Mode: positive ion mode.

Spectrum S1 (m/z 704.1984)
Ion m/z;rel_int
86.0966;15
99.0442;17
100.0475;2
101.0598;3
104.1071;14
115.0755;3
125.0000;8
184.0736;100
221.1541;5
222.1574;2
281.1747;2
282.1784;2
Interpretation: Fragments with one fitting formula: 104.1071 C5H14NO+, 99.0442 C5H7O2+, 86.0966 C5H12N+. Eluted at 599 s.

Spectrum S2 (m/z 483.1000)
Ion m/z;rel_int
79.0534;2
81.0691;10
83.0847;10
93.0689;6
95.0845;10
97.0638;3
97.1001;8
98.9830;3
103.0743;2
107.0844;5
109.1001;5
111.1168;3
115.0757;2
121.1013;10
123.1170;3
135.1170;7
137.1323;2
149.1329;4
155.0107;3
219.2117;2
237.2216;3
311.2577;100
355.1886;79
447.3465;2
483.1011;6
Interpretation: Fragments with one fitting formula: 135.1170 C10H15+, 121.1013 C9H13+. Eluted at 595 s.

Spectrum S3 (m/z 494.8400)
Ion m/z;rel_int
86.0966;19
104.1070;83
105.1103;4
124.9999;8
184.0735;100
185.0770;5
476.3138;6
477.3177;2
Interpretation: Fragments with one fitting formula: 104.1070 C5H14NO+, 86.0966 C5H12N+. Often a marker: 104.1070 (choline); isomers are possible. Eluted at 590 s.

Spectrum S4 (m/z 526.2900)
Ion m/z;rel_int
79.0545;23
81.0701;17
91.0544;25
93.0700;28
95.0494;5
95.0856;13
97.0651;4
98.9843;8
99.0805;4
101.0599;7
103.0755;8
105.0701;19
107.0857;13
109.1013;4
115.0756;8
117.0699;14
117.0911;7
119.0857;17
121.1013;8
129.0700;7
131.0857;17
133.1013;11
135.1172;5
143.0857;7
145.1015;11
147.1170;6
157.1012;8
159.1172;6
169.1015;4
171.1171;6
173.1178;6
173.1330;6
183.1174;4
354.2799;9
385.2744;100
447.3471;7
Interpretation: Fragments with one fitting formula: 173.1330 C13H17+, 173.1178 C9H17O3+, 171.1171 C13H15+, 159.1172 C12H15+, 157.1012 C12H13+, 147.1170 C11H15+, 145.1015 C11H13+, 143.0857 C11H11+, 133.1013 C10H13+, 131.0857 C10H11+, 129.0700 C10H9+, 121.1013 C9H13+, 119.0857 C9H11+, 117.0911 C6H13O2+, 117.0699 C9H9+, 115.0756 C6H11O2+, 107.0857 C8H11+, 105.0701 C8H9+, 103.0755 C5H11O2+, 101.0599 C5H9O2+, 95.0856 C7H11+, 95.0494 C6H7O+, 93.0700 C7H9+, 91.0544 C7H7+, 81.0701 C6H9+, 79.0545 C6H7+. Often a marker: 91.0544 (benzyl or tropylium); isomers are possible. Eluted at 597 s.

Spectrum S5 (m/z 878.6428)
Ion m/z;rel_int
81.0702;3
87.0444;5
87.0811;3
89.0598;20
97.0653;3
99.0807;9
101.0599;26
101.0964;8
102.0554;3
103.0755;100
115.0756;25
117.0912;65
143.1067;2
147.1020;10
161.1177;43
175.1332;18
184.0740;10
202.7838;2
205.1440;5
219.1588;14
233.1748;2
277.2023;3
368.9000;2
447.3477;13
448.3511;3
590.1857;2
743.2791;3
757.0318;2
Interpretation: Fragments with one fitting formula: 161.1177 C8H17O3+, 147.1020 C7H15O3+, 117.0912 C6H13O2+, 115.0756 C6H11O2+, 103.0755 C5H11O2+, 101.0964 C6H13O+, 101.0599 C5H9O2+, 99.0807 C6H11O+, 89.0598 C4H9O2+. Often a marker: 89.0598 (polyethylene glycol unit); isomers are possible. Eluted at 600 s.

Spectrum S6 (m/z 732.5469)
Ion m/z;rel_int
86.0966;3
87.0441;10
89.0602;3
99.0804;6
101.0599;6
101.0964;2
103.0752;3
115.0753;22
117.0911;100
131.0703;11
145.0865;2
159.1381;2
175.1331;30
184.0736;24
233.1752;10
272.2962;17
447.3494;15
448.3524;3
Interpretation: Likely PPG (12), CC(O)COC(C)COC(C)COC(C)COC(C)COC(C)COC(C)COC(C)COC(C)COC(C)COC(C)COC(C)CO (C36H74O13, [M+NH4]+). Class: Organooxygen compounds. (p = 0.86). Eluted at 594 s.
Annotated peaks: 233.1752 C12H25O4+; 184.0736 C9H12O4+•; 175.1331 C9H19O3+; 131.0703 C6H11O3+; 117.0911 C6H13O2+; 115.0753 C6H11O2+; 101.0599 C5H9O2+; 99.0804 C6H11O+; 87.0441 C4H7O2+
Chance of each structure for C36H74O13 [M+NH4]+: PPG (12), CC(O)COC(C)COC(C)COC(C)COC(C)COC(C)COC(C)COC(C)COC(C)COC(C)COC(C)COC(C)CO (0.86); something else (0.14)

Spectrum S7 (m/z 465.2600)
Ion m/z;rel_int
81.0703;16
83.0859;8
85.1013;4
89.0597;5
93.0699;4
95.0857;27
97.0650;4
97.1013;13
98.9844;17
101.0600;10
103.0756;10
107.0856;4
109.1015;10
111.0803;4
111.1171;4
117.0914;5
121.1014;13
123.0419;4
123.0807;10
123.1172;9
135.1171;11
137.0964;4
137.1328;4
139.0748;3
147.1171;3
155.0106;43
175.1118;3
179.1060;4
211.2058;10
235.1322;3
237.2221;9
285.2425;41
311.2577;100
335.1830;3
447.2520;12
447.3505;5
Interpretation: A weak lead: LPG 16:1, C22H43O9P, [M+H-H2O]+. (p = 0.55). Eluted at 597 s.
Annotated peaks: 447.2520 C22H40O7P+ (H2O lost); 311.2577 C19H35O3+; 285.2425 C17H33O3+; 237.2221 C16H29O+; 211.2058 C14H27O+; 155.0106 C3H8O5P+; 137.1328 C10H17+; 137.0964 C9H13O+; 135.1171 C10H15+; 123.1172 C9H15+; 123.0807 C8H11O+; 121.1014 C9H13+; 117.0914 C6H13O2+; 111.1171 C8H15+; 111.0803 C7H11O+; 109.1015 C8H13+; 107.0856 C8H11+; 103.0756 C5H11O2+; 101.0600 C5H9O2+; 98.9844 H4O4P+; 97.1013 C7H13+; 97.0650 C6H9O+; 95.0857 C7H11+; 93.0699 C7H9+; 89.0597 C4H9O2+; 85.1013 C6H13+; 83.0859 C6H11+; 81.0703 C6H9+

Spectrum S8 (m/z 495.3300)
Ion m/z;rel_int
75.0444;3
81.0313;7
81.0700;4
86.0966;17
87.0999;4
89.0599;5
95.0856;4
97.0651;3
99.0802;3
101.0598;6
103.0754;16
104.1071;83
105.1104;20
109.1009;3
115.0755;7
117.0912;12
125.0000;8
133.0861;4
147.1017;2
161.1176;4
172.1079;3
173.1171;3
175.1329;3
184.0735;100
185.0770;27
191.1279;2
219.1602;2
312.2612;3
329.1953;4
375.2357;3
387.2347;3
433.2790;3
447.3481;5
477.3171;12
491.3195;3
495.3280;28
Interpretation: Fragments with one fitting formula: 117.0912 C6H13O2+, 115.0755 C6H11O2+, 104.1071 C5H14NO+, 103.0754 C5H11O2+, 101.0598 C5H9O2+, 89.0599 C4H9O2+, 86.0966 C5H12N+. Often a marker: 104.1071 (choline); isomers are possible. Eluted at 591 s.

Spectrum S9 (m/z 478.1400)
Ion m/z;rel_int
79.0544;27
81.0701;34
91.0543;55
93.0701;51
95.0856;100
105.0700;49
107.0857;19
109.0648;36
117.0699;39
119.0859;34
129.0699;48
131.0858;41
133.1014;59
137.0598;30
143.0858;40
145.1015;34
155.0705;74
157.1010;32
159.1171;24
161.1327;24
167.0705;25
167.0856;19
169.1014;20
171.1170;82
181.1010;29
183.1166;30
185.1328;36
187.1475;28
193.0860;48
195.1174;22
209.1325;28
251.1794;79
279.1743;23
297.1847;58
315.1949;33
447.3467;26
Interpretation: Fragments with one fitting formula: 171.1170 C13H15+, 169.1014 C13H13+, 167.0705 C9H11O3+, 161.1327 C12H17+, 159.1171 C12H15+, 157.1010 C12H13+, 155.0705 C8H11O3+, 145.1015 C11H13+, 143.0858 C11H11+, 137.0598 C8H9O2+, 133.1014 C10H13+, 131.0858 C10H11+, 129.0699 C10H9+, 119.0859 C9H11+, 117.0699 C9H9+, 109.0648 C7H9O+, 107.0857 C8H11+, 105.0700 C8H9+, 95.0856 C7H11+, 93.0701 C7H9+, 91.0543 C7H7+, 81.0701 C6H9+, 79.0544 C6H7+. Often a marker: 91.0543 (benzyl or tropylium); isomers are possible. Eluted at 590 s.

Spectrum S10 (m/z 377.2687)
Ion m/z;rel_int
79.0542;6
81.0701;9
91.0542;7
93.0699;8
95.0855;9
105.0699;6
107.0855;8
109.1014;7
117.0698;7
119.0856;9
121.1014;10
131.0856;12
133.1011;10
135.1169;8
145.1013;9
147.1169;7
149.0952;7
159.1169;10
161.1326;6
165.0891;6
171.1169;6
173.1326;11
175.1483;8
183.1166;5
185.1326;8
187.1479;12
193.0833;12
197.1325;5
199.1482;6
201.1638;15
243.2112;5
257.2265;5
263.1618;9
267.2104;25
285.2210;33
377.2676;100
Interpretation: Probably MG 20:5, C23H36O4, as [M+H]+. (p = 0.81). Eluted at 605 s.
Annotated peaks: 377.2676 precursor; 285.2210 C20H29O+ (C3H8O3 lost); 267.2104 C20H27+; 257.2265 C19H29+; 243.2112 C18H27+; 201.1638 C15H21+; 199.1482 C15H19+; 197.1325 C15H17+; 187.1479 C14H19+; 185.1326 C14H17+; 183.1166 C14H15+; 175.1483 C13H19+; 173.1326 C13H17+; 171.1169 C13H15+; 161.1326 C12H17+; 159.1169 C12H15+; 147.1169 C11H15+; 145.1013 C11H13+; 135.1169 C10H15+; 133.1011 C10H13+; 131.0856 C10H11+; 121.1014 C9H13+; 119.0856 C9H11+; 117.0698 C9H9+; 109.1014 C8H13+; 107.0855 C8H11+; 105.0699 C8H9+; 95.0855 C7H11+; 93.0699 C7H9+; 91.0542 C7H7+; 81.0701 C6H9+; 79.0542 C6H7+

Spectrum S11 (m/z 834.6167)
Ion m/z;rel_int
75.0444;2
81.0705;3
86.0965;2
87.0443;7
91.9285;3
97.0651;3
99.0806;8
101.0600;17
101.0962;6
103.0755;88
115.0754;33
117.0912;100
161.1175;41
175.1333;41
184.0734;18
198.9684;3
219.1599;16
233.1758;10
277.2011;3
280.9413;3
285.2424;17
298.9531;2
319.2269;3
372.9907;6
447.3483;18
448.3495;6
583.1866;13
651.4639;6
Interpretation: Best ion formula, uncertain: C41H88NO15+. (p = 0.54). Eluted at 603 s.
Annotated peaks: 447.3483 C28H47O4+; 285.2424 C17H33O3+; 233.1758 C12H25O4+; 219.1599 C11H23O4+; 184.0734 C9H12O4+•; 175.1333 C9H19O3+; 161.1175 C8H17O3+; 117.0912 C6H13O2+; 115.0754 C6H11O2+; 103.0755 C5H11O2+; 101.0962 C6H13O+; 101.0600 C5H9O2+; 99.0806 C6H11O+; 87.0443 C4H7O2+
Chance of each structure for C41H84O15 [M+NH4]+: CCOCC(O)COC(C)COC(C)COC(C)COC(C)COC(C)COC(C)COC(C)COC(C)COC(C)COC(C)COC(C)COC(C)CO (0.09); CC(O)COC(C)COC(C)COC(C)COC(C)COC(C)COC(C)COC(C)COC(C)COC(C)COC(C)COC(C)COC(C)COCCO (in silico) (0.09); something else (0.82)

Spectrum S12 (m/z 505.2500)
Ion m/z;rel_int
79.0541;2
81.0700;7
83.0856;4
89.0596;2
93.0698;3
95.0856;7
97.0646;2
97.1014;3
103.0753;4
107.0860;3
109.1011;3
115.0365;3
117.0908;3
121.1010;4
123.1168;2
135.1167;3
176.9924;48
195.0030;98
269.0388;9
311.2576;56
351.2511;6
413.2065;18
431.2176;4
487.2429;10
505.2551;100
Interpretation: Fragments with one fitting formula: 95.0856 C7H11+, 81.0700 C6H9+. Eluted at 605 s.

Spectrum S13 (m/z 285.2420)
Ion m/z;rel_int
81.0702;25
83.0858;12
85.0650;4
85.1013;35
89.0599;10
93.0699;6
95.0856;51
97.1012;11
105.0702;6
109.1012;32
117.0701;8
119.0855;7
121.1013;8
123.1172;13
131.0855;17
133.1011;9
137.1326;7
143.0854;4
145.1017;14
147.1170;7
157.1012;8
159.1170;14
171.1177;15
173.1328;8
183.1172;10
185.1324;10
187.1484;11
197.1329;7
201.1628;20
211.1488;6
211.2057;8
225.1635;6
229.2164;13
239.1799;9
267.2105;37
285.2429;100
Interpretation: Best ion formula, uncertain: C17H33O3+. (p = 0.87). Eluted at 605 s.
Annotated peaks: 285.2429 precursor; 229.2164 C14H29O2+ (C3H4O lost); 211.2057 C14H27O+ (C3H6O2 lost); 187.1484 C14H19+ (C3H14O3 lost); 147.1170 C11H15+; 145.1017 C11H13+; 137.1326 C10H17+; 133.1011 C10H13+; 131.0855 C10H11+; 123.1172 C9H15+; 121.1013 C9H13+; 119.0855 C9H11+; 117.0701 C9H9+; 109.1012 C8H13+; 105.0702 C8H9+; 97.1012 C7H13+; 95.0856 C7H11+; 93.0699 C7H9+; 85.1013 C6H13+; 85.0650 C5H9O+; 83.0858 C6H11+; 81.0702 C6H9+

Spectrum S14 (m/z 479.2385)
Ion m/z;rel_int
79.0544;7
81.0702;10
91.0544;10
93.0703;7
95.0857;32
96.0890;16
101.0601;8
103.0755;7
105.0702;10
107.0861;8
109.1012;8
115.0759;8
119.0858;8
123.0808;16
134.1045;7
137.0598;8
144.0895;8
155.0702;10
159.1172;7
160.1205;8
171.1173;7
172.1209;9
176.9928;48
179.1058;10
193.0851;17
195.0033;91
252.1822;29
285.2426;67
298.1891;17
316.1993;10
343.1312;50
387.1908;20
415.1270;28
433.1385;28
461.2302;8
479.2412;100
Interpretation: Ion C20H41NaO9P+, likely [M+Na]+ of C20H41O9P; structure open. Class: Glycerophospholipids. A better scan would help confirm this. (p = 0.92). Eluted at 593 s.
Annotated peaks: 479.2412 precursor; 387.1908 C17H33NaO6P+ (C3H8O3 lost); 285.2426 C17H33O3+; 195.0033 C3H9NaO6P+; 193.0851 C11H13O3+; 176.9928 C3H7NaO5P+; 171.1173 C13H15+; 159.1172 C12H15+; 155.0702 C8H11O3+; 137.0598 C8H9O2+; 123.0808 C8H11O+; 119.0858 C9H11+; 115.0759 C6H11O2+; 109.1012 C8H13+; 107.0861 C8H11+; 105.0702 C8H9+; 103.0755 C5H11O2+; 101.0601 C5H9O2+; 95.0857 C7H11+; 93.0703 C7H9+; 91.0544 C7H7+; 81.0702 C6H9+; 79.0544 C6H7+

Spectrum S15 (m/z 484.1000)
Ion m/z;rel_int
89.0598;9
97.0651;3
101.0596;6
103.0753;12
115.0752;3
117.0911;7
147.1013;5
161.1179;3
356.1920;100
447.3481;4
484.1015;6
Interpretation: Fragments with one fitting formula: 117.0911 C6H13O2+, 103.0753 C5H11O2+, 101.0596 C5H9O2+, 89.0598 C4H9O2+. Eluted at 594 s.

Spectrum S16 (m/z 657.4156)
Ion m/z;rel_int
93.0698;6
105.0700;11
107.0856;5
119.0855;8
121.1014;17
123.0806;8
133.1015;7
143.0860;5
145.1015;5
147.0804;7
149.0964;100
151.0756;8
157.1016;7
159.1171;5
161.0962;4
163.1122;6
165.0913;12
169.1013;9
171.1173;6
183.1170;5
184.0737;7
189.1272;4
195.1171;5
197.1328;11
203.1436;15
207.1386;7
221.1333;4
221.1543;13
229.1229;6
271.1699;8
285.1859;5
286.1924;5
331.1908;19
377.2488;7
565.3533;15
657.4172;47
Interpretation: Ion C42H57O6+, likely [M+H]+ of C42H56O6; structure open. Class: Prenol lipids. (p = 0.80). Eluted at 600 s.
Annotated peaks: 657.4172 precursor; 565.3533 C35H49O6+ (C7H8 lost); 377.2488 C26H33O2+; 331.1908 C20H27O4+; 285.1859 C19H25O2+; 271.1699 C18H23O2+; 229.1229 C15H17O2+; 221.1543 C14H21O2+; 207.1386 C13H19O2+; 203.1436 C14H19O+; 197.1328 C15H17+; 195.1171 C15H15+; 189.1272 C13H17O+; 183.1170 C14H15+; 171.1173 C13H15+; 169.1013 C13H13+; 165.0913 C10H13O2+; 163.1122 C11H15O+; 161.0962 C11H13O+; 159.1171 C12H15+; 157.1016 C12H13+; 151.0756 C9H11O2+; 149.0964 C10H13O+; 147.0804 C10H11O+; 145.1015 C11H13+; 143.0860 C11H11+; 133.1015 C10H13+; 123.0806 C8H11O+; 121.1014 C9H13+; 119.0855 C9H11+; 107.0856 C8H11+; 105.0700 C8H9+; 93.0698 C7H9+

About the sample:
Sample origin: Pseudo-nitzschia subpacifica
Instrument: Q-Exactive
Extract: unfiltered
Material: culture dissolved organic matter
Dataset: Pseudonitzschia Metabolomes
Accession: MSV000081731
